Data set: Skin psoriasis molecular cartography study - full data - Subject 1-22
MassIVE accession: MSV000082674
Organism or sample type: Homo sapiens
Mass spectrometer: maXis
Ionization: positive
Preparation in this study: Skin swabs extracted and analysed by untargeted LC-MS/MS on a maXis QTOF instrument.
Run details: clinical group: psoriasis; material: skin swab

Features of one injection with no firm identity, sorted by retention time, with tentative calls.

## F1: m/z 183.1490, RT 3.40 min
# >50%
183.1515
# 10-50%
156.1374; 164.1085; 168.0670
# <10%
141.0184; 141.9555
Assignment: Mass differences fit HCN to 156.1374. Formula candidates: C10H19N2O+ 0.14.

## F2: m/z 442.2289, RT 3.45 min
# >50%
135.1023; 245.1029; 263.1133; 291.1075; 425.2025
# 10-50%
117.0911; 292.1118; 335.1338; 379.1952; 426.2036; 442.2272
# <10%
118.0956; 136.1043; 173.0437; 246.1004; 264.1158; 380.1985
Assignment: Mass differences fit NH3 to 425.2025. Fragments with one fitting formula: 135.1023 C6H15O3+.

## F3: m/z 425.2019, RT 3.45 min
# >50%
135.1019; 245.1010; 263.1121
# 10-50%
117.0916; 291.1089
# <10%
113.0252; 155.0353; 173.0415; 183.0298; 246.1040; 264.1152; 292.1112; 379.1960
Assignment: C18H33O11+; most likely C18H32O11 as [M+H]+. No structure assigned. Class: Carboxylic acids and derivatives. (p = 0.86).
Peak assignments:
379.1960 = C17H31O9+
291.1089 = C12H19O8+
263.1121 = C11H19O7+
245.1010 = C11H17O6+
183.0298 = C8H7O5+
155.0353 = C7H7O4+
135.1019 = C6H15O3+
117.0916 = C6H13O2+

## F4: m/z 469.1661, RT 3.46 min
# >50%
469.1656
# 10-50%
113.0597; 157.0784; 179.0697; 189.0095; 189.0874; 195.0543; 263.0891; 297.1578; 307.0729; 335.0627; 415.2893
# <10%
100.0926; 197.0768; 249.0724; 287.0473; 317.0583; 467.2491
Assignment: Ion formula probably C20H30NaO11+. Another ion of the same compound would help confirm this.

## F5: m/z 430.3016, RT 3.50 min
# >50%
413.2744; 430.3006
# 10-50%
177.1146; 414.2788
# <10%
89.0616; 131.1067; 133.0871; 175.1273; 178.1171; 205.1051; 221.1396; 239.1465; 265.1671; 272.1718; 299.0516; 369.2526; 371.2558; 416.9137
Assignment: Mass differences fit NH3 to 413.2744.

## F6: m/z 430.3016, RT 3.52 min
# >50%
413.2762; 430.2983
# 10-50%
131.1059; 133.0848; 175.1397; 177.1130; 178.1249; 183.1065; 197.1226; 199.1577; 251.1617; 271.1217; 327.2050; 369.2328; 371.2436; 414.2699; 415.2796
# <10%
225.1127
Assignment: Mass differences fit NH3 to 413.2762.

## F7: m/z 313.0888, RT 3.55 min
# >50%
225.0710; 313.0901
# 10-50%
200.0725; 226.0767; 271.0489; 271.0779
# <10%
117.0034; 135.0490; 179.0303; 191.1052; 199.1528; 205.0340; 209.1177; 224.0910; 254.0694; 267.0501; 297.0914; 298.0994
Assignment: Ion formula probably C12H18NaO8+.

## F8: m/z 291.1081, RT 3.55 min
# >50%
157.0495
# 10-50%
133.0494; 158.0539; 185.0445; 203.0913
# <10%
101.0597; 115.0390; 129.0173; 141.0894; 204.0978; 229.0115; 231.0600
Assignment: Ion formula probably C12H19O8+. This scan alone may not settle the call. (p = 0.72).
Peak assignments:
203.0913 = C9H15O5+
185.0445 = C8H9O5+
157.0495 = C7H9O4+
133.0494 = C5H9O4+
129.0173 = C5H5O4+
115.0390 = C5H7O3+
101.0597 = C5H9O2+

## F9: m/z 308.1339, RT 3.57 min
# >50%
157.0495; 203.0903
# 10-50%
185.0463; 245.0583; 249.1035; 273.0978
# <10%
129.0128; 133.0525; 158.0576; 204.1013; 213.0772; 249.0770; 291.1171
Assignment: Ion formula probably C12H22NO8+. This scan alone may not settle the call. (p = 0.70).
Peak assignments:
273.0978 = C12H17O7+
213.0772 = C10H13O5+
203.0903 = C9H15O5+
157.0495 = C7H9O4+
Chance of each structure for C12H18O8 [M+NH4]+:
3-acetyloxy-5-ethoxy-3-ethoxycarbonyl-5-oxopentanoic acid, CCOC(=O)CC(CC(=O)O)(OC(C)=O)C(=O)OCC: 25%
CCOC(=O)CC(O)(CC(=O)OC(C)=O)C(=O)OCC: 6%
trimethyl 2-propanoyloxypropane-1,2,3-tricarboxylate, CCC(=O)OC(CC(=O)OC)(CC(=O)OC)C(=O)OC: 3%
something else: 66%

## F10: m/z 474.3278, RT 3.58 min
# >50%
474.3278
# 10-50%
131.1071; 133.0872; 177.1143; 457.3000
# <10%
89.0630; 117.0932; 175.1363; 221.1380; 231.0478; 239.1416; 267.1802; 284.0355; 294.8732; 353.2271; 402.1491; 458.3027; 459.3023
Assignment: Ion formula probably C21H48NO10+. Another ion of the same compound would help confirm this. (p = 0.77).
Peak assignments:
474.3278 = C21H48NO10+ (precursor)
457.3000 = C21H45O10+
267.1802 = C12H27O6+
239.1416 = C17H19O+
221.1380 = C10H21O5+
177.1143 = C11H15NO+•
175.1363 = C12H17N+•
133.0872 = C6H13O3+
131.1071 = C7H15O2+

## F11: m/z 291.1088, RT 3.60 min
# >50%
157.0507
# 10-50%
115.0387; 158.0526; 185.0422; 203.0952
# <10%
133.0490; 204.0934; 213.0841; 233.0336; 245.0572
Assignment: Ion formula probably C12H19O8+. This scan alone may not settle the call. (p = 0.70).
Peak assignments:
157.0507 = C7H9O4+
133.0490 = C5H9O4+
115.0387 = C5H7O3+

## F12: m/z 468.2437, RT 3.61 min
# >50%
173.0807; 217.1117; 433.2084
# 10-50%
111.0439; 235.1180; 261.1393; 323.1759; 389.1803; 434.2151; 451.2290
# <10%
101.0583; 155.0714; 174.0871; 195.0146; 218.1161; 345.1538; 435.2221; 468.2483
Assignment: C20H38NO11+; most likely C20H34O11 as [M+NH4]+. No structure assigned. Class: Carboxylic acids and derivatives. (p = 0.96).
Peak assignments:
468.2483 = C20H38NO11+ (precursor)
434.2151 = C20H34O10+•
433.2084 = C20H33O10+
389.1803 = C18H29O9+
235.1180 = C10H19O6+
195.0146 = C5H7O8+
173.0807 = C8H13O4+
155.0714 = C8H11O3+
111.0439 = C6H7O2+
Chance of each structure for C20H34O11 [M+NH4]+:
O=C(O)CCCCC(=O)OCCOCCOC(=O)CCCCC(=O)OCCOCCO (in silico): 6%
O=C(O)CCCCC(=O)OCCOCCOCCOCCOC(=O)CCCCC(=O)O: 4%
something else: 90%

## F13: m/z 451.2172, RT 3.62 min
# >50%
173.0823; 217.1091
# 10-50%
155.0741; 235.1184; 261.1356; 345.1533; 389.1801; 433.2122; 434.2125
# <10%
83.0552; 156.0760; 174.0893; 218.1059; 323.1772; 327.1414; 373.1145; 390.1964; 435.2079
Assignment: Ion formula C20H35O11+; adduct and structure open. This scan alone may not settle the call.

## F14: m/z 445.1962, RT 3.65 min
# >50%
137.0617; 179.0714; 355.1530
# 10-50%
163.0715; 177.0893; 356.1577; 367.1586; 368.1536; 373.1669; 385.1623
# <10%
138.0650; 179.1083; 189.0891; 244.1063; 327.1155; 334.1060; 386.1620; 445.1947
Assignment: Ion formula probably C23H29N2O7+. (p = 0.70).
Peak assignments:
445.1947 = C23H29N2O7+ (precursor)
386.1620 = C21H24NO6+
385.1623 = C22H25O6+
373.1669 = C21H25O6+
334.1060 = C20H16NO4+
327.1155 = C21H15N2O2+
179.1083 = C11H15O2+
179.0714 = C10H11O3+
163.0715 = C5H11N2O4+

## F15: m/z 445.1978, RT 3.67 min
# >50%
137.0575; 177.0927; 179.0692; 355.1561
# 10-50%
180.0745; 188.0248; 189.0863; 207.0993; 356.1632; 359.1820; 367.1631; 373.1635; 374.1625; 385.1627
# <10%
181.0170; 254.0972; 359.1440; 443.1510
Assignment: Ion formula probably C23H29N2O7+. This scan alone may not settle the call. (p = 0.69).
Peak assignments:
385.1627 = C22H25O6+
373.1635 = C21H25O6+
356.1632 = C21H24O5+•
355.1561 = C21H23O5+
207.0993 = C7H15N2O5+
189.0863 = C7H13N2O4+
179.0692 = C10H11O3+
